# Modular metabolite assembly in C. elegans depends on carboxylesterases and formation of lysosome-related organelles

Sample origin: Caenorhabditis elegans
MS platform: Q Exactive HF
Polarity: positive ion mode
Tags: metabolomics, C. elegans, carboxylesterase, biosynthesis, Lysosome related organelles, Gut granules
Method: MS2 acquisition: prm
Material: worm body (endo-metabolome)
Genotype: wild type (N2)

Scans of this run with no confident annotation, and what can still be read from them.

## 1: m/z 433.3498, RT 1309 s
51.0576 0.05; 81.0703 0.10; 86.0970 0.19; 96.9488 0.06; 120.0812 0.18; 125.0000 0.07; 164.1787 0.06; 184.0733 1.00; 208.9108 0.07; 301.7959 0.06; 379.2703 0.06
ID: Small ions: 120.0812 C8H10N+, 86.0970 C5H12N+, 81.0703 C6H9+. Commonly read as 120.0812 (phenylalanine immonium), though other structures fit. No confident formula. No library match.

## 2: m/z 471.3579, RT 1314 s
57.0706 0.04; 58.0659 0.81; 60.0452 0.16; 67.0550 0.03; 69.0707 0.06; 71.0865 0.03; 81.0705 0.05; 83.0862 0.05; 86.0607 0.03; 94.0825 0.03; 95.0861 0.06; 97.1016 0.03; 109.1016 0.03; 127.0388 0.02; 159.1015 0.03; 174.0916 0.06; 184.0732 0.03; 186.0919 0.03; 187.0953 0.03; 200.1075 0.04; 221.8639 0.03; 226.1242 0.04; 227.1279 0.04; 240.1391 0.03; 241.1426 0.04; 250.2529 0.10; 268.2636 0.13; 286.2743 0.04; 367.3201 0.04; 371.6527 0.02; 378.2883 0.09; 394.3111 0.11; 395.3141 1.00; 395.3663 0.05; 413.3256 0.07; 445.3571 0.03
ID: Small ions: 95.0861 C7H11+, 69.0707 C5H9+. No confident formula. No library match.

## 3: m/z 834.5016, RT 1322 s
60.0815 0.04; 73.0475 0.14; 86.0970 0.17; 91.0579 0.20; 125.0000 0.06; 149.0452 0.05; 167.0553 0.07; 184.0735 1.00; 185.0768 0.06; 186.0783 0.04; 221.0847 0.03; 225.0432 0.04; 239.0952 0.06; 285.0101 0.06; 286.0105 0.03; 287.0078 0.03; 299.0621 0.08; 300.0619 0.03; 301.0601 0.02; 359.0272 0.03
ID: Small ions: 149.0452 C5H9O5+, 86.0970 C5H12N+. No confident formula. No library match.

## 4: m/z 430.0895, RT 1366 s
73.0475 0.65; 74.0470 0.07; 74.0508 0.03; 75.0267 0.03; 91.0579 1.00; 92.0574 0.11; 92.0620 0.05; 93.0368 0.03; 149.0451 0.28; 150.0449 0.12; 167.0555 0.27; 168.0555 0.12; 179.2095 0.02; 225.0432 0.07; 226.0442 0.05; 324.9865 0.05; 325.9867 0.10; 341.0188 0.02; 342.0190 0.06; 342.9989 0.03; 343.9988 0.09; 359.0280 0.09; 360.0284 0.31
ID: Small ions: 168.0555 C10H6N3+, 149.0451 C5H9O5+. No confident formula. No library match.

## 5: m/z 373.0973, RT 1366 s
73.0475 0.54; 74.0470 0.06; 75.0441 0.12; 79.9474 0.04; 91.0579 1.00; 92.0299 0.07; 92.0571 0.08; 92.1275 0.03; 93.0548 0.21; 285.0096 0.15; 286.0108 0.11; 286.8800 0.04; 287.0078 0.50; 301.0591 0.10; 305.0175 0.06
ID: Likely siloxane background ion. Estimated probability 0.95.

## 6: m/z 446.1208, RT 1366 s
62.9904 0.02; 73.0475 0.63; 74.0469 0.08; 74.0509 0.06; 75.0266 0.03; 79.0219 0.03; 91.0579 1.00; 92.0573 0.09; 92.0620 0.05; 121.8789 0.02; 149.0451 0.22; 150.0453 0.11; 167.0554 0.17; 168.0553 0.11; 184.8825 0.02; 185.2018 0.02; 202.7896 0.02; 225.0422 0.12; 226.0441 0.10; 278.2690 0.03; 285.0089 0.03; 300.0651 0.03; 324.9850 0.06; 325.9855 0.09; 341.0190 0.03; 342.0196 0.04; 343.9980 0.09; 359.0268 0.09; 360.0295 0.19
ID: Likely siloxane background ion. Estimated probability 0.95.

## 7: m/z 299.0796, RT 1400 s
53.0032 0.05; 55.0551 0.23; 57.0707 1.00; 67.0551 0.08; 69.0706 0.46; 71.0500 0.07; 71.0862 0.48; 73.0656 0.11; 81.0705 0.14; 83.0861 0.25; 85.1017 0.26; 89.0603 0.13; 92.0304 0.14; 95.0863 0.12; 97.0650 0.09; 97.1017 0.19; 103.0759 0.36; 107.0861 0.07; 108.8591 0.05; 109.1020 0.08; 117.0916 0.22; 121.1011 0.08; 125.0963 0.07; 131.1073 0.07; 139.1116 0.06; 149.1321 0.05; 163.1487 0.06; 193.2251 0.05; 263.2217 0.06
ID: Small ions: 131.1073 C7H15O2+, 125.0963 C8H13O+, 121.1011 C9H13+, 117.0916 C6H13O2+, 109.1020 C8H13+, 107.0861 C8H11+, 103.0759 C5H11O2+, 97.1017 C7H13+, 97.0650 C6H9O+, 95.0863 C7H11+, 89.0603 C4H9O2+, 85.1017 C6H13+, 83.0861 C6H11+, 81.0705 C6H9+, 73.0656 C4H9O+, 71.0862 C5H11+, 69.0706 C5H9+. No confident formula. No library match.

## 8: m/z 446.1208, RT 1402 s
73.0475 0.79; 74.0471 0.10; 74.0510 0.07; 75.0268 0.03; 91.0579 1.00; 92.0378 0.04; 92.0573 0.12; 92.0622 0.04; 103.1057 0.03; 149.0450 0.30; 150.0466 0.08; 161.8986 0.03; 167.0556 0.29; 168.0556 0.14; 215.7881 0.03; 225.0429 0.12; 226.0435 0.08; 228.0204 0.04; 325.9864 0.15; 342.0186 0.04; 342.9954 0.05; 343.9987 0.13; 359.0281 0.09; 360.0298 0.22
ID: Likely siloxane background ion. Estimated probability 0.95.
